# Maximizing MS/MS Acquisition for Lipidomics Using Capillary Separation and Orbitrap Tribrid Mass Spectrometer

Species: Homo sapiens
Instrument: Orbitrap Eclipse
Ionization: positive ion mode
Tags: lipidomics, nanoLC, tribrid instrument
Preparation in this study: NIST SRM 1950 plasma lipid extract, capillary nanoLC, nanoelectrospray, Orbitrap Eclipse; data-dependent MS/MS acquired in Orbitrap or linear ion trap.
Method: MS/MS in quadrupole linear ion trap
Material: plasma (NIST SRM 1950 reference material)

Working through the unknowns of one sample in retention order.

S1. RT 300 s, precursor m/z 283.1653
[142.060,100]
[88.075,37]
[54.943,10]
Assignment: Best ion formula, uncertain: C14H23N2O4+. A better scan would help confirm this. Some main peaks are unassigned, so the spectrum may be mixed.

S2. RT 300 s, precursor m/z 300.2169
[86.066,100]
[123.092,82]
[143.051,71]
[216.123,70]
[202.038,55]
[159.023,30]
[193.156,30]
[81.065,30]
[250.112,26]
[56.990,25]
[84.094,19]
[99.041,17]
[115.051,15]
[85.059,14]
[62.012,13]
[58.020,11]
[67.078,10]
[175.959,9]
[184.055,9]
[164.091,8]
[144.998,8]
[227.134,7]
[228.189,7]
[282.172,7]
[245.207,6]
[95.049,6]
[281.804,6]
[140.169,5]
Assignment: Best ion formula, uncertain: C16H30NO4+. A better scan would help confirm this. Some main peaks are unassigned, so the spectrum may be mixed.

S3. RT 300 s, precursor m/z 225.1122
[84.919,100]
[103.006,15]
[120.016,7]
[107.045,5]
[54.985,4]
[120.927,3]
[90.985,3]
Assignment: The ion is C12H17O4+. A better scan would help confirm this. Some main peaks are unassigned, so the spectrum may be mixed.

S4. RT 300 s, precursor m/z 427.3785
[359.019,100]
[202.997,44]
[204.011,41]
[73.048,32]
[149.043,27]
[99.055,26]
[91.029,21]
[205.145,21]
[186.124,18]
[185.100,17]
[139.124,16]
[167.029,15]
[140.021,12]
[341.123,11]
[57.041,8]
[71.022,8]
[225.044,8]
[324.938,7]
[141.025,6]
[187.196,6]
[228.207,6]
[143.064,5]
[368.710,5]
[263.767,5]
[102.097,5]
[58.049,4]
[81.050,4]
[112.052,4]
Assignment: The ion is C26H51O4+. A better scan would help confirm this. Some main peaks are unassigned, so the spectrum may be mixed.

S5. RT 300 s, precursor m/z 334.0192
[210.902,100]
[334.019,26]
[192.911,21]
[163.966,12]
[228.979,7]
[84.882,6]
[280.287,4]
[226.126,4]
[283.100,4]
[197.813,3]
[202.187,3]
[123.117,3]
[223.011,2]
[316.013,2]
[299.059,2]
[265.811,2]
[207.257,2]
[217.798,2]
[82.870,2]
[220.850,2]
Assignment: Likely inorganic or metal-containing ion.

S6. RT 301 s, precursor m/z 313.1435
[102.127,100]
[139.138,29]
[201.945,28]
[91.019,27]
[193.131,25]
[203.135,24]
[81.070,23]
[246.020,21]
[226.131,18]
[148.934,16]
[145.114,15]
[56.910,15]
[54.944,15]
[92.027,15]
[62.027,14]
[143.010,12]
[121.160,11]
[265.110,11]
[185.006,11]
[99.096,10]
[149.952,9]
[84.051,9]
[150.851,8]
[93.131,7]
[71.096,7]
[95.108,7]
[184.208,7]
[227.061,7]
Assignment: No formula scored well. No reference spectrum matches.

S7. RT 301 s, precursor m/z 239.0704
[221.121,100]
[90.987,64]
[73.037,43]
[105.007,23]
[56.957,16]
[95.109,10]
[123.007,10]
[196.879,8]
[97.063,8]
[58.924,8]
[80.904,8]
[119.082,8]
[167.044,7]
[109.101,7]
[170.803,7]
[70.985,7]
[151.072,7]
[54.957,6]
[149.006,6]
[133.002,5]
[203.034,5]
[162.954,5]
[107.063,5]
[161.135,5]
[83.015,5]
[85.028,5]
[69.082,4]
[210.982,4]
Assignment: No formula scored well. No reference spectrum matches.

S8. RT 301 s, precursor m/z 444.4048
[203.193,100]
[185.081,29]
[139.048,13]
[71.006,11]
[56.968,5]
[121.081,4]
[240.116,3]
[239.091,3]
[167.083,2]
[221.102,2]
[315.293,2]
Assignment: The ion is C26H54NO4+. A better scan would help confirm this. Some main peaks are unassigned, so the spectrum may be mixed.

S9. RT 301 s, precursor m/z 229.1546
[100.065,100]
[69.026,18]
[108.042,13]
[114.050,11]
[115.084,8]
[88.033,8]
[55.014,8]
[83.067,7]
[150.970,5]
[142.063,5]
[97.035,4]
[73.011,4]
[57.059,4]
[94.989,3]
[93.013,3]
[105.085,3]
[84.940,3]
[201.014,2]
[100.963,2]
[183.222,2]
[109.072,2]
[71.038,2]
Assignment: Best ion formula, uncertain: C11H21N2O3+. A better scan would help confirm this. Some main peaks are unassigned, so the spectrum may be mixed.

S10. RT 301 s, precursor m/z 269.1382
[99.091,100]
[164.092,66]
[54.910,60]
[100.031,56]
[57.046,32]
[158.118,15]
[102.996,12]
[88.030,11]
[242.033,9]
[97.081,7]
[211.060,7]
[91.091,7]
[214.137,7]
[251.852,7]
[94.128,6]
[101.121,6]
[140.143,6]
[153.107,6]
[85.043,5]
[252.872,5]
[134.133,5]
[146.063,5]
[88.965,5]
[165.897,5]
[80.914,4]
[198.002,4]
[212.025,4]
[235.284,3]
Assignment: No formula scored well. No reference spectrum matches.

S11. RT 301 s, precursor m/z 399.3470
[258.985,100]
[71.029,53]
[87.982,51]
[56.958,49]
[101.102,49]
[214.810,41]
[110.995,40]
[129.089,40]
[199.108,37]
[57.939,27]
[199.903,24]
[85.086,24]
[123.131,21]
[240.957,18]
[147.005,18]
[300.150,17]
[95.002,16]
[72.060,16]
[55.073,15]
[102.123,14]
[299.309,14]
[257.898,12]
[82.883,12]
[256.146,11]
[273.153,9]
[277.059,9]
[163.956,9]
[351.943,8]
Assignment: Best ion formula, uncertain: C24H47O4+. A better scan would help confirm this. Some main peaks are unassigned, so the spectrum may be mixed.

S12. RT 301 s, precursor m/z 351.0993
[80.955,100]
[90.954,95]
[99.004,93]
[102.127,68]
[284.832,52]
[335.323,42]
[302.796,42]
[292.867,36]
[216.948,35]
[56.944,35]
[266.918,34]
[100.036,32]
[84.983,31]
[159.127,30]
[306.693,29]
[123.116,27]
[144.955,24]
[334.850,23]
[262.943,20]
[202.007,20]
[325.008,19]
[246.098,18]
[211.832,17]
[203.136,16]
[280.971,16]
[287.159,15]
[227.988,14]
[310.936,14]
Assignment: No formula scored well. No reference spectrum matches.

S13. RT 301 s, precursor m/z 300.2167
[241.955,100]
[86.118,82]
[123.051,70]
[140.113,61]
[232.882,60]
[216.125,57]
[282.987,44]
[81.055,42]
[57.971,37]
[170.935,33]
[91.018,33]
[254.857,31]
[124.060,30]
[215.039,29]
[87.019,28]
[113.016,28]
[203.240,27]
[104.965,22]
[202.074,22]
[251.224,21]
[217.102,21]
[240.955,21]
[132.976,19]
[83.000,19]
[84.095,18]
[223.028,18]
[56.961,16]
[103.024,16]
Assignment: Best ion formula, uncertain: C16H30NO4+. A better scan would help confirm this. Some main peaks are unassigned, so the spectrum may be mixed.

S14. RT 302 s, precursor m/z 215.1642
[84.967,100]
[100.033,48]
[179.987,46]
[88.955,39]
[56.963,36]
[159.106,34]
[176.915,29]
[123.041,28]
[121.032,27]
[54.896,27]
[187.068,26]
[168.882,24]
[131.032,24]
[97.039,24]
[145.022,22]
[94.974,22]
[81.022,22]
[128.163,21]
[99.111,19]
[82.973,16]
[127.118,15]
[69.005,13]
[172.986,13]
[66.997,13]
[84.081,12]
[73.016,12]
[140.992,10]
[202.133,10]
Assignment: No formula scored well. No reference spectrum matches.

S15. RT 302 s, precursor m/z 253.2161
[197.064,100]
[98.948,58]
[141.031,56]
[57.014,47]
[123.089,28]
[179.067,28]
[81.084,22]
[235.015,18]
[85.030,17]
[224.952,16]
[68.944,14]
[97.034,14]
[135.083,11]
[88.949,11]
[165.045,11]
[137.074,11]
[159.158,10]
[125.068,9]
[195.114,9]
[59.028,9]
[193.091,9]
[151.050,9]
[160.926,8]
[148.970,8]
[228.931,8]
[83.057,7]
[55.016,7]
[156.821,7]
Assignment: Best ion formula, uncertain: C16H29O2+. Some main peaks are unassigned, so the spectrum may be mixed.

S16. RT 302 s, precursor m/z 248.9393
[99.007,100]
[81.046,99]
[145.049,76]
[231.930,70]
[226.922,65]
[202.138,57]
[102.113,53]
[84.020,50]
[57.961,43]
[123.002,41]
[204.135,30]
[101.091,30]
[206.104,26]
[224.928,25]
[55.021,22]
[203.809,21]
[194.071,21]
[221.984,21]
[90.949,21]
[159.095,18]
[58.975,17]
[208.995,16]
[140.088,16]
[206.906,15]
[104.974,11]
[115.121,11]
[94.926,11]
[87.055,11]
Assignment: No formula scored well. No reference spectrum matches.

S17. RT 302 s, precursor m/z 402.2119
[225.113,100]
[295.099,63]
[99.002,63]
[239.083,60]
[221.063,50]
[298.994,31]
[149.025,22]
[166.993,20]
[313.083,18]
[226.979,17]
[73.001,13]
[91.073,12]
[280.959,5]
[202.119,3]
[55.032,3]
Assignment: Likely siloxane background ion. A better scan would help confirm this.

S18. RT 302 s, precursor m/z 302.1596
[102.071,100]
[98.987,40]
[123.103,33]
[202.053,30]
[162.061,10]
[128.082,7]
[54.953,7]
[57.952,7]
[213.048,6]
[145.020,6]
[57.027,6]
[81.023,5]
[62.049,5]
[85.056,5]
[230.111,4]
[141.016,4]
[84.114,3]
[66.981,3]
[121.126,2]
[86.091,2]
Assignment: The ion is C14H24NO6+. A better scan would help confirm this. Some main peaks are unassigned, so the spectrum may be mixed.

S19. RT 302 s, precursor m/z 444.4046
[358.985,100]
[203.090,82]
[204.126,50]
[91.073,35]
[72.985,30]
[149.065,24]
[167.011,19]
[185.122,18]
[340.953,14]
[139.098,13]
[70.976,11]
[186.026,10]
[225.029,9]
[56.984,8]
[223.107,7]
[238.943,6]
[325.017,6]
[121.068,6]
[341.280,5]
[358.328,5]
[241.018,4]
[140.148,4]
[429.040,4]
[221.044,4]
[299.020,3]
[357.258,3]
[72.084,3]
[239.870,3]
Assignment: The ion is C26H54NO4+. A better scan would help confirm this. Some main peaks are unassigned, so the spectrum may be mixed.
